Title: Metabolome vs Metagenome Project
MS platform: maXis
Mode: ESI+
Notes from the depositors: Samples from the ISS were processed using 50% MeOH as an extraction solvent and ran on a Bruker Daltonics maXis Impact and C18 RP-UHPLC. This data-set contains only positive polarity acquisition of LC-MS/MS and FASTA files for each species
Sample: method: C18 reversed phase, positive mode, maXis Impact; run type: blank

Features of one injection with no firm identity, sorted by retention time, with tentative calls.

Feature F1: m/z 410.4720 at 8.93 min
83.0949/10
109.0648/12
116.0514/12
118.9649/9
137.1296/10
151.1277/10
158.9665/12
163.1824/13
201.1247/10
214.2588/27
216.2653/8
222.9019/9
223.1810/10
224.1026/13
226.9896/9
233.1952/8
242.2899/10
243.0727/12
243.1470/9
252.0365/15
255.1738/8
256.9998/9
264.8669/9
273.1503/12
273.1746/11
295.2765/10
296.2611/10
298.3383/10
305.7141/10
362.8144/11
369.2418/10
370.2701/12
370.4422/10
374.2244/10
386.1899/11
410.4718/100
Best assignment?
Best ion formula, uncertain: C28H60N+. A better scan would help confirm this. Much of the strong signal is not assigned to this ion.

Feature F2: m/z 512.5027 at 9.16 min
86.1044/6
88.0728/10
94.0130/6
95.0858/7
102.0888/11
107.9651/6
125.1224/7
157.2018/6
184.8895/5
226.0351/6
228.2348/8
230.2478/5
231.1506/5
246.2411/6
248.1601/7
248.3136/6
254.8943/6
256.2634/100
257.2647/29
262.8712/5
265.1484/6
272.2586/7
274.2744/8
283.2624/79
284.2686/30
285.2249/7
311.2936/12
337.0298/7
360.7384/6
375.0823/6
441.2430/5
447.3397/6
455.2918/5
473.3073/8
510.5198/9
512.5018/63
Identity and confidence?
Composition C32H66NO3+; not identified further. A better scan would help confirm this.
Assigned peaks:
  m/z 95.0858 C7H11+
  m/z 230.2478 C14H32NO+
  m/z 246.2411 C14H32NO2+
  m/z 256.2634 C16H34NO+
  m/z 272.2586 C16H34NO2+
  m/z 274.2744 C16H36NO2+
  m/z 283.2624 C18H35O2+
  m/z 311.2936 C20H39O2+
  m/z 512.5018 C32H66NO3+ precursor

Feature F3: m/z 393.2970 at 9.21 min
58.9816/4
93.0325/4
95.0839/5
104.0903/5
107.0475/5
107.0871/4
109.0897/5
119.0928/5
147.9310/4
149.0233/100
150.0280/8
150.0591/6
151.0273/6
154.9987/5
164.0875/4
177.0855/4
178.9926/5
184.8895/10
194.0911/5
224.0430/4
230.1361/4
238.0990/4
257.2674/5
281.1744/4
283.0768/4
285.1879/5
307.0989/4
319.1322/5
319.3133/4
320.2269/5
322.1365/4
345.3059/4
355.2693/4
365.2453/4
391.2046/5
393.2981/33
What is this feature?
Best ion formula, uncertain: C22H42NaO4+.

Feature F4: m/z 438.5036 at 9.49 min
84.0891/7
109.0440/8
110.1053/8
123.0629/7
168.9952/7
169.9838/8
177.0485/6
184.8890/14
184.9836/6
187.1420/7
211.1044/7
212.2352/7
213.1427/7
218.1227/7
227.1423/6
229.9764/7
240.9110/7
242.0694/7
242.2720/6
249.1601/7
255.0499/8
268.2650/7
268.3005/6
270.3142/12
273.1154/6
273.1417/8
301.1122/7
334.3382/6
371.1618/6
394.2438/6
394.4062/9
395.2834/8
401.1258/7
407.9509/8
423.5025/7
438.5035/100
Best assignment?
Best ion formula, uncertain: C30H64N+.

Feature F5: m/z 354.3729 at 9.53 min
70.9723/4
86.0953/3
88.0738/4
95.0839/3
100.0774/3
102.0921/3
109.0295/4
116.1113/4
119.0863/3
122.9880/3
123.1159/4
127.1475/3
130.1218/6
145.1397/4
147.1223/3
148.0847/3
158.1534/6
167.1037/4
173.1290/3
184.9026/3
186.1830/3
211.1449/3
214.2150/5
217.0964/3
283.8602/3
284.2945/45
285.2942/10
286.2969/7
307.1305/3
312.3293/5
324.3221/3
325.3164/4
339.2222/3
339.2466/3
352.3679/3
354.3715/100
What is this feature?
Likely formula C23H47NO ([M+H]+, ion C23H48NO+).
Assigned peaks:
  m/z 102.0921 C5H12NO+
  m/z 123.1159 C9H15+
  m/z 127.1475 C9H19+
  m/z 130.1218 C7H16NO+
  m/z 158.1534 C9H20NO+
  m/z 214.2150 C13H28NO+
  m/z 284.2945 C18H38NO+ (C5H10 lost)

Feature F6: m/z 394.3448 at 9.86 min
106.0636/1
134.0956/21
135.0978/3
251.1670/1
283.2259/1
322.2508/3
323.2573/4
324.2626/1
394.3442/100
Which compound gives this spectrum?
Likely DODPA, CC(C)(C)CC(C)(C)c1ccc(Nc2ccc(C(C)(C)CC(C)(C)C)cc2)cc1 (C28H43N, [M+H]+).
Assigned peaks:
  m/z 134.0956 C9H12N+
  m/z 322.2508 C23H32N+ (piece *C(C)(C)c1ccc(Nc2ccc(C(C)(C)CC(C)(C)C)cc2)cc1)
  m/z 394.3442 C28H44N+ precursor
Chance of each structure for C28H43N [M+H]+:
  DODPA, CC(C)(C)CC(C)(C)c1ccc(Nc2ccc(C(C)(C)CC(C)(C)C)cc2)cc1, p=71%
  CCCCCC(C)(C)c1ccc(Nc2ccc(C(C)(C)CCCCC)cc2)cc1, p=12%
  CCC(C)(C)C(C)(C)c1ccc(Nc2ccc(C(C)(C)C(C)(C)CC)cc2)cc1, p=4%
  something else, p=13%

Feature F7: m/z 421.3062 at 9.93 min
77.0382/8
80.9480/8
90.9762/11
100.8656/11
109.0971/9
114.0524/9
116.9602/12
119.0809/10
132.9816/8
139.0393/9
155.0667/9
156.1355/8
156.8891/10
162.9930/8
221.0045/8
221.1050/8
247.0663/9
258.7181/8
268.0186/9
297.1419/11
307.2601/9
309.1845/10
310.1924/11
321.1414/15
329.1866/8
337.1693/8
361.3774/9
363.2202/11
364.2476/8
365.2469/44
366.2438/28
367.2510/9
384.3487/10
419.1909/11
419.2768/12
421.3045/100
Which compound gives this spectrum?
Not annotated.

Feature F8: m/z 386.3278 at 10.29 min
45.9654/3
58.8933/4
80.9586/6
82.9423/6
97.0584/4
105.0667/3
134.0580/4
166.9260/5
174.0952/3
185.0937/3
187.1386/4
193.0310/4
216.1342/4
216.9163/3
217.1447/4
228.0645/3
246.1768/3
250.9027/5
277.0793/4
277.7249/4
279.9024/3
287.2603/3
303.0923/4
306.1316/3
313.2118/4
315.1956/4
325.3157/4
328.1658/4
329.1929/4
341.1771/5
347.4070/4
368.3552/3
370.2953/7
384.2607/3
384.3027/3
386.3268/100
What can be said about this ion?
Best ion formula, uncertain: C22H44NO4+. A better scan would help confirm this.

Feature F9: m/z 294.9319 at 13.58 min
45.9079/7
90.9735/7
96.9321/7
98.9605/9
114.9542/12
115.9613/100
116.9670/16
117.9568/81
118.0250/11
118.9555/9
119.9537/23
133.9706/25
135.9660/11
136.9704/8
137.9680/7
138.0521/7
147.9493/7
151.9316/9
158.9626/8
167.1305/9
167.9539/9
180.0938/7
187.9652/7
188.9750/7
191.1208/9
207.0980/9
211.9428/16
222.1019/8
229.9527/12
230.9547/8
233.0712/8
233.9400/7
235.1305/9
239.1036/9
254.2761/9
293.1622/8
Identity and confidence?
Reads as inorganic or metal-containing ion.

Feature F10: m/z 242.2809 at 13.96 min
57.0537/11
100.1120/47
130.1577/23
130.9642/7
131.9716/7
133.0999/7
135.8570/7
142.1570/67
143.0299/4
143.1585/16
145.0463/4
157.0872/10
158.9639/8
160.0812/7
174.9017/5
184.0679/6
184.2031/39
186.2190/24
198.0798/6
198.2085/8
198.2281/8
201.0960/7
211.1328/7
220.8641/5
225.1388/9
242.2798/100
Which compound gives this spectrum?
Mass differences fit C4H8 to 186.2190.
